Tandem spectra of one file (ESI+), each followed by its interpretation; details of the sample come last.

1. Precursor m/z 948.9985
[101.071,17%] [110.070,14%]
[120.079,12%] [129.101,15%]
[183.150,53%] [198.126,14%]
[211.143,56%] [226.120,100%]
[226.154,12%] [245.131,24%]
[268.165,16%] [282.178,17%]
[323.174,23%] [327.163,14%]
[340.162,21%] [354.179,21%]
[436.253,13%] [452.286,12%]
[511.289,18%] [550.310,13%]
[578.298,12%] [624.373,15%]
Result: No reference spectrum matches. No confident formula. By mass alone: 101.071 C4H9N2O+. It comes off at 5.0 min.

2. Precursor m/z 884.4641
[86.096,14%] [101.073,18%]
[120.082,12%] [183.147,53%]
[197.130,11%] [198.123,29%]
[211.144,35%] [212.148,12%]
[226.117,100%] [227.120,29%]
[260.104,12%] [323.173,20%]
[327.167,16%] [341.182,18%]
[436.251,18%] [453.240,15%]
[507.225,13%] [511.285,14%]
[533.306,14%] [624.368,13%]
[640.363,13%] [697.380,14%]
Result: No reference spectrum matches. No confident formula. By mass alone: 86.096 C5H12N+. It comes off at 5.1 min.

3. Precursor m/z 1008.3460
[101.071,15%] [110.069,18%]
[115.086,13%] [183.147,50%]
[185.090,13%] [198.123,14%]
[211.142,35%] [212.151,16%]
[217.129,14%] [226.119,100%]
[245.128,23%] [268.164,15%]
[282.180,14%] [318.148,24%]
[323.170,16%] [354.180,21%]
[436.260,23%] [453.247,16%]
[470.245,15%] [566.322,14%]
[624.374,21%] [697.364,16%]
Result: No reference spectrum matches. No confident formula. By mass alone: 115.086 C5H11N2O+, 101.071 C4H9N2O+. It comes off at 5.2 min.

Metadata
Organism or sample type: Homo sapiens
Acquired on: maXis
Method: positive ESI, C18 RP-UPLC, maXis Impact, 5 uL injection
Material: breast milk
Extract: methanol-water (4:1)
Clinical group: healthy
